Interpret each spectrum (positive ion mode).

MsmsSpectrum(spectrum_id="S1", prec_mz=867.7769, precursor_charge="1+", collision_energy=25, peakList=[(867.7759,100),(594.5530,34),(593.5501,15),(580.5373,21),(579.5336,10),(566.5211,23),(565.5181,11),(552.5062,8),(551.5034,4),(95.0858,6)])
Ion formula C55H104NaO5+; adduct and structure open. This ion alone may not settle the call. The spectrum may be mixed. RT 1037 s.

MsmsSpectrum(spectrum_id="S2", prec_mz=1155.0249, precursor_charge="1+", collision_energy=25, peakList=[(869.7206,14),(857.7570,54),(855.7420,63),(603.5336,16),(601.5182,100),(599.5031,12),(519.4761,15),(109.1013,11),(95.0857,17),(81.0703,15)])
Ion formula C73H136NO8+; adduct and structure open. RT 1041 s.
Fragment ions: 81.0703: C6H9+ | 95.0857: C7H11+ | 109.1013: C8H13+ | 519.4761: C34H63O3+ | 855.7420: C55H99O6+ | 857.7570: C55H101O6+ | 869.7206: C55H97O7+

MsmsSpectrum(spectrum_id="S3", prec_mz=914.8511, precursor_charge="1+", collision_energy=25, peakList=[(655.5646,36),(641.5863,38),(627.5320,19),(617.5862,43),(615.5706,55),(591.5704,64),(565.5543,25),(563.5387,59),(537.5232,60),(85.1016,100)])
Ion C59H112NO5+, likely [M+NH4]+ of C59H108O5; structure open. RT 1041 s.
Fragment ions: 85.1016: C6H13+ | 537.5232: C35H69O3+ | 563.5387: C37H71O3+ | 565.5543: C37H73O3+ | 591.5704: C39H75O3+ | 615.5706: C41H75O3+ | 617.5862: C41H77O3+ | 641.5863: C43H77O3+

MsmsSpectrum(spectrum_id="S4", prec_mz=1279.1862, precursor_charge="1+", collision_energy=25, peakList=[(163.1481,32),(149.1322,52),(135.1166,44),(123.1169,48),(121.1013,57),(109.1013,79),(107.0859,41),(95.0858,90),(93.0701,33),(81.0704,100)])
By mass alone: 163.1481 C12H19+, 149.1322 C11H17+, 135.1166 C10H15+, 123.1169 C9H15+, 121.1013 C9H13+, 109.1013 C8H13+, 107.0859 C8H11+, 95.0858 C7H11+, 93.0701 C7H9+, 81.0704 C6H9+. RT 1036 s.

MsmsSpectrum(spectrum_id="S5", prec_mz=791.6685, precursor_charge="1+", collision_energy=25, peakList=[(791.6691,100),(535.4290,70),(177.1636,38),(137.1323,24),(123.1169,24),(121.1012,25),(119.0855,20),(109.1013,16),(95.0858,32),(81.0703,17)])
By mass alone: 137.1323 C10H17+, 123.1169 C9H15+, 121.1012 C9H13+, 119.0855 C9H11+, 109.1013 C8H13+, 95.0858 C7H11+, 81.0703 C6H9+. RT 1039 s.

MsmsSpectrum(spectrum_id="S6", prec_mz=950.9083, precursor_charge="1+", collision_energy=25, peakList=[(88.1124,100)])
Best ion formula, uncertain: C60H120NO6+. RT 1044 s.

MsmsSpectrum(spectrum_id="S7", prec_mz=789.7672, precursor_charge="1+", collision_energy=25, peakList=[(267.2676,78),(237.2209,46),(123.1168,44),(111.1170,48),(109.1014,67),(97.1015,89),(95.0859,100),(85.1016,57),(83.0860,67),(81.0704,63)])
Best ion formula, uncertain: C52H101O4+. RT 1030 s.
Fragment ions: 81.0704: C6H9+ | 83.0860: C6H11+ | 85.1016: C6H13+ | 95.0859: C7H11+ | 97.1015: C7H13+ | 109.1014: C8H13+ | 111.1170: C8H15+ | 123.1168: C9H15+ | 237.2209: C16H29O+ | 267.2676: C18H35O+

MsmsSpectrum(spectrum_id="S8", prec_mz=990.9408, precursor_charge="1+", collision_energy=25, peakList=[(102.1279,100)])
Best ion formula, uncertain: C63H124NO6+. RT 1044 s.

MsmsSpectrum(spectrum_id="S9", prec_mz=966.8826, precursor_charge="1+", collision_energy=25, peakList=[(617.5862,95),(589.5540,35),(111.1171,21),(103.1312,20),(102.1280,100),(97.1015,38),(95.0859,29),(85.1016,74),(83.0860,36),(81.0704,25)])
Best ion formula, uncertain: C63H116NO5+. RT 1043 s.
Fragment ions: 81.0704: C6H9+ | 83.0860: C6H11+ | 85.1016: C6H13+ | 95.0859: C7H11+ | 97.1015: C7H13+ | 111.1171: C8H15+ | 589.5540: C39H73O3+ | 617.5862: C41H77O3+

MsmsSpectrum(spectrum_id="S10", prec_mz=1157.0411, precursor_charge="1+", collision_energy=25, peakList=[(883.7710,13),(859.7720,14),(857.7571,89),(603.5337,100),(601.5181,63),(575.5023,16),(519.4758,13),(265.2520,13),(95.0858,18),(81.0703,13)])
Ion C73H138NO8+, likely [M+NH4]+ of C73H134O8; structure open. RT 1051 s.

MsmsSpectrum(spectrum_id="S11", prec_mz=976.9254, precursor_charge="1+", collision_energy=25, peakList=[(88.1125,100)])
Best ion formula, uncertain: C62H122NO6+. A better scan would help confirm this. RT 1044 s.

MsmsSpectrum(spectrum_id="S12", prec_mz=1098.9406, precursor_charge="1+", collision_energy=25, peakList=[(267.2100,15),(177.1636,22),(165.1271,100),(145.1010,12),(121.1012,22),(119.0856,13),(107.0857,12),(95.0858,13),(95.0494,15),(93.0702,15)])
By mass alone: 145.1010 C11H13+, 121.1012 C9H13+, 119.0856 C9H11+, 107.0857 C8H11+, 95.0858 C7H11+, 95.0494 C6H7O+, 93.0702 C7H9+. RT 1051 s.

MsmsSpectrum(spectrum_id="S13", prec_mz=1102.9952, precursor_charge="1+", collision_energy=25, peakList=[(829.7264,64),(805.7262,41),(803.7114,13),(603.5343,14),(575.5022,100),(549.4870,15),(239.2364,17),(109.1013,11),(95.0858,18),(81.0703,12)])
Best ion formula, uncertain: C69H132NO8+. RT 1043 s.
Fragment ions: 81.0703: C6H9+ | 95.0858: C7H11+ | 109.1013: C8H13+ | 239.2364: C16H31O+ | 803.7114: C51H95O6+ | 805.7262: C51H97O6+ | 829.7264: C53H97O6+

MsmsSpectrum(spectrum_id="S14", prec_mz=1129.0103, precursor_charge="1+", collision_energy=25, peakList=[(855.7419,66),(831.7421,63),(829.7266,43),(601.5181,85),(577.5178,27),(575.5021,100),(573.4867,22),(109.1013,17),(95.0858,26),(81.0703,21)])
By mass alone: 109.1013 C8H13+, 95.0858 C7H11+, 81.0703 C6H9+. RT 1040 s.

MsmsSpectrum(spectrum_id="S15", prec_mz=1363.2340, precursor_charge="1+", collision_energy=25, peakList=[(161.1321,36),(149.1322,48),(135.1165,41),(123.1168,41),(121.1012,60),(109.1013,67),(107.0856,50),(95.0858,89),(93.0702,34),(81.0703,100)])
By mass alone: 161.1321 C12H17+, 149.1322 C11H17+, 135.1165 C10H15+, 123.1168 C9H15+, 121.1012 C9H13+, 109.1013 C8H13+, 107.0856 C8H11+, 95.0858 C7H11+, 93.0702 C7H9+, 81.0703 C6H9+. RT 1047 s.

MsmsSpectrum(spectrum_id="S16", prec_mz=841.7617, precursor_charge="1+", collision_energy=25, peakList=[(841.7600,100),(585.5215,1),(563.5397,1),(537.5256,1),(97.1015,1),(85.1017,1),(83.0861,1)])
Ion C53H102NaO5+, likely [M+Na]+ of C53H102O5; structure open. RT 1037 s.
Fragment ions: 83.0861: C6H11+ | 85.1017: C6H13+ | 97.1015: C7H13+ | 537.5256: C35H69O3+ | 585.5215: C37H70NaO3+ | 841.7600: C53H102NaO5+ (precursor)

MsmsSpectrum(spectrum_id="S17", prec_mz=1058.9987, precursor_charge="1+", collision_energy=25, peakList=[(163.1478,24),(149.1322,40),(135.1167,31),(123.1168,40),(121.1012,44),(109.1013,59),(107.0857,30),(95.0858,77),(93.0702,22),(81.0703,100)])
By mass alone: 163.1478 C12H19+, 149.1322 C11H17+, 135.1167 C10H15+, 123.1168 C9H15+, 121.1012 C9H13+, 109.1013 C8H13+, 107.0857 C8H11+, 95.0858 C7H11+, 93.0702 C7H9+, 81.0703 C6H9+. RT 1045 s.

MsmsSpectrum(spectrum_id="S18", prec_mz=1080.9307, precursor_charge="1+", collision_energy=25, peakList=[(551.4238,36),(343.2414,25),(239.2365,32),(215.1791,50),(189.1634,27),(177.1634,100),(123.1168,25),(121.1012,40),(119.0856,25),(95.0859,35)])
Best ion formula, uncertain: C67H127KNO6+. This ion alone may not settle the call. RT 1048 s.
Fragment ions: 95.0859: C7H11+ | 119.0856: C9H11+ | 121.1012: C9H13+ | 123.1168: C9H15+ | 177.1634: C13H21+ | 189.1634: C14H21+ | 215.1791: C16H23+ | 239.2365: C16H31O+

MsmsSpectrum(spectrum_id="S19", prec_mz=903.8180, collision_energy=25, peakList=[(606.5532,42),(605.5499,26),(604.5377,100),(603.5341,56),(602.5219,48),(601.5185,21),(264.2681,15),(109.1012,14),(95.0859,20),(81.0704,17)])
Ion formula C57H108NO6+; adduct and structure open. What was isolated is the M+1 isotope of that ion. RT 1031 s.

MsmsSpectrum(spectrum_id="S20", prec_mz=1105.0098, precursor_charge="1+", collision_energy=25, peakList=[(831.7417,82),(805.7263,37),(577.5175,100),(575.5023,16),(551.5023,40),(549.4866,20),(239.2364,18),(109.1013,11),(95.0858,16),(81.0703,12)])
Ion formula C69H134NO8+; adduct and structure open. RT 1051 s.
Fragment ions: 81.0703: C6H9+ | 95.0858: C7H11+ | 109.1013: C8H13+ | 239.2364: C16H31O+ | 805.7263: C51H97O6+ | 831.7417: C53H99O6+

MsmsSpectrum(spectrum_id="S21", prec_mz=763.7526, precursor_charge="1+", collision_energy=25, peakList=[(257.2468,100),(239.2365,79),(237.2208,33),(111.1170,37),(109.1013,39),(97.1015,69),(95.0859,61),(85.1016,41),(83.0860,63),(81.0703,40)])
Best ion formula, uncertain: C50H99O4+. RT 1034 s.
Fragment ions: 81.0703: C6H9+ | 83.0860: C6H11+ | 85.1016: C6H13+ | 95.0859: C7H11+ | 97.1015: C7H13+ | 109.1013: C8H13+ | 111.1170: C8H15+ | 237.2208: C16H29O+ | 239.2365: C16H31O+ | 257.2468: C16H33O2+

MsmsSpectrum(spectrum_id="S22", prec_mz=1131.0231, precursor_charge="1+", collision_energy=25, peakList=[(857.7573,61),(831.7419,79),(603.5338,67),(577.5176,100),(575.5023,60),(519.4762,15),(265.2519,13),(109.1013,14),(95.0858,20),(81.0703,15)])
Best ion formula, uncertain: C71H136NO8+. RT 1050 s.
Fragment ions: 81.0703: C6H9+ | 95.0858: C7H11+ | 109.1013: C8H13+ | 265.2519: C18H33O+ | 519.4762: C34H63O3+ | 831.7419: C53H99O6+ | 857.7573: C55H101O6+

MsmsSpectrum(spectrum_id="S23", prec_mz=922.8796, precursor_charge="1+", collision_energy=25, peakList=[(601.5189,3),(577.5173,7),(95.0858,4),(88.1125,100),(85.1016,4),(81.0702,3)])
Best ion formula, uncertain: C58H116NO6+. RT 1030 s.

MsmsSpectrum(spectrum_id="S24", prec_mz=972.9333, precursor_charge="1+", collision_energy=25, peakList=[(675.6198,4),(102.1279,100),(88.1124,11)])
By mass alone: 102.1279 C6H16N+, 88.1124 C5H14N+. RT 1038 s.

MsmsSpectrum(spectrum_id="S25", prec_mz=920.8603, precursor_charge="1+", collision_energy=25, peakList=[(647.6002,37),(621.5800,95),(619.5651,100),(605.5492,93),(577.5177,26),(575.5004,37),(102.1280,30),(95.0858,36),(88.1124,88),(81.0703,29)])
Best ion formula, uncertain: C58H114NO6+. RT 1046 s.
Fragment ions: 81.0703: C6H9+ | 95.0858: C7H11+ | 577.5177: C37H69O4+ | 605.5492: C39H73O4+ | 619.5651: C40H75O4+ | 621.5800: C40H77O4+ | 647.6002: C42H79O4+

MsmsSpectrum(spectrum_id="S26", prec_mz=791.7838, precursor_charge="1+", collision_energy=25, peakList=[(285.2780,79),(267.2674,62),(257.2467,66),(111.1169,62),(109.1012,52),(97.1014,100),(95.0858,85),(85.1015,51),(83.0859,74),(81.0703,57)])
By mass alone: 111.1169 C8H15+, 109.1012 C8H13+, 97.1014 C7H13+, 95.0858 C7H11+, 85.1015 C6H13+, 83.0859 C6H11+, 81.0703 C6H9+. RT 1048 s.

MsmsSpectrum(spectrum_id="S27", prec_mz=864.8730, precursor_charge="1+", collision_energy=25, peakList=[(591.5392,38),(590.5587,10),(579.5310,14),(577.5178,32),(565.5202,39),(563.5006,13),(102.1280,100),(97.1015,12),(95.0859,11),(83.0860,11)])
By mass alone: 102.1280 C6H16N+, 97.1015 C7H13+, 95.0859 C7H11+, 83.0860 C6H11+. RT 1033 s.

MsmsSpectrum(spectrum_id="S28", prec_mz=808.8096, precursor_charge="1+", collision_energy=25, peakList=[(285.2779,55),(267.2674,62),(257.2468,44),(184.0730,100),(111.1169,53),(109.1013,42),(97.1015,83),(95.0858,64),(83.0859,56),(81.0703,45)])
By mass alone: 111.1169 C8H15+, 109.1013 C8H13+, 97.1015 C7H13+, 95.0858 C7H11+, 83.0859 C6H11+, 81.0703 C6H9+. RT 1048 s.

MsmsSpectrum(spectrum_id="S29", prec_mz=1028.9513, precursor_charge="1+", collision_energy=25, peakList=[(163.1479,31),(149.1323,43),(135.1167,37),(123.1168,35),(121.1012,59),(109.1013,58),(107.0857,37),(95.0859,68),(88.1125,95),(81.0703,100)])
Best ion formula, uncertain: C66H126NO6+. A better scan would help confirm this. RT 1041 s.
Fragment ions: 81.0703: C6H9+ | 95.0859: C7H11+ | 107.0857: C8H11+ | 109.1013: C8H13+ | 121.1012: C9H13+ | 123.1168: C9H15+ | 135.1167: C10H15+ | 149.1323: C11H17+ | 163.1479: C12H19+

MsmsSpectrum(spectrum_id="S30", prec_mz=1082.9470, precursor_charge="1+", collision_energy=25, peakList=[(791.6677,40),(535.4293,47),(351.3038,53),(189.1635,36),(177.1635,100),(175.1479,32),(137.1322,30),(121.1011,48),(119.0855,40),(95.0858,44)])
By mass alone: 137.1322 C10H17+, 121.1011 C9H13+, 119.0855 C9H11+, 95.0858 C7H11+. RT 1042 s.

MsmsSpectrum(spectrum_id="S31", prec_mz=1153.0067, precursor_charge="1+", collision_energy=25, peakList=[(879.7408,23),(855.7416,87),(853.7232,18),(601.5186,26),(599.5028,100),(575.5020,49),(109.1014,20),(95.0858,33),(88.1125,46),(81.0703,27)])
Best ion formula, uncertain: C73H134NO8+. RT 1033 s.
Fragment ions: 81.0703: C6H9+ | 95.0858: C7H11+ | 109.1014: C8H13+ | 855.7416: C55H99O6+

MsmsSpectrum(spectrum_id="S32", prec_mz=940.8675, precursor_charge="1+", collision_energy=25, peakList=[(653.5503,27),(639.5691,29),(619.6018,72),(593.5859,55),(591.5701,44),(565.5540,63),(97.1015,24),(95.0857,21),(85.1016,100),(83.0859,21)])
Best ion formula, uncertain: C61H114NO5+. RT 1046 s.
Fragment ions: 83.0859: C6H11+ | 85.1016: C6H13+ | 95.0857: C7H11+ | 97.1015: C7H13+ | 565.5540: C37H73O3+ | 591.5701: C39H75O3+ | 593.5859: C39H77O3+ | 619.6018: C41H79O3+

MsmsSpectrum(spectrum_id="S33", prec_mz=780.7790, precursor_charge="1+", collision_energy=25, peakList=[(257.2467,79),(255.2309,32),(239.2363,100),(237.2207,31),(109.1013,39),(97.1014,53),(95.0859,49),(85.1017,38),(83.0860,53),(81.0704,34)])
Ion C50H102NO4+, likely [M+NH4]+ of C50H98O4; structure open. RT 1033 s.
Fragment ions: 81.0704: C6H9+ | 83.0860: C6H11+ | 85.1017: C6H13+ | 95.0859: C7H11+ | 97.1014: C7H13+ | 109.1013: C8H13+ | 237.2207: C16H29O+ | 239.2363: C16H31O+
Ranked candidates for C50H98O4 [M+NH4]+: 18-hexadecanoyloxyoctadecyl hexadecanoate, CCCCCCCCCCCCCCCC(=O)OCCCCCCCCCCCCCCCCCCOC(=O)CCCCCCCCCCCCCCC (0.18) | CCCCCCCCCCCCCCCCOC(=O)CCCCCCCCCCC(CCCCCC)OC(=O)CCCCCCCCCCCCCCC (in silico) (0.03) | something else (0.79)

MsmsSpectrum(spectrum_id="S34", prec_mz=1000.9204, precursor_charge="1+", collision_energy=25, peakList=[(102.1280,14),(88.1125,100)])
Best ion formula, uncertain: C64H120NO6+. What was isolated is the M+2 isotope of that ion. RT 1032 s.

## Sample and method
Species: Mus musculus
Mass spectrometer: Thermo Q Exactive Plus Orbitrap
Genotype: wild type
Treatment: 24 h fasting then N-acetylcysteine
Material: liver
Method: positive mode, reversed phase C18
Time: 3 h NAC
Sample: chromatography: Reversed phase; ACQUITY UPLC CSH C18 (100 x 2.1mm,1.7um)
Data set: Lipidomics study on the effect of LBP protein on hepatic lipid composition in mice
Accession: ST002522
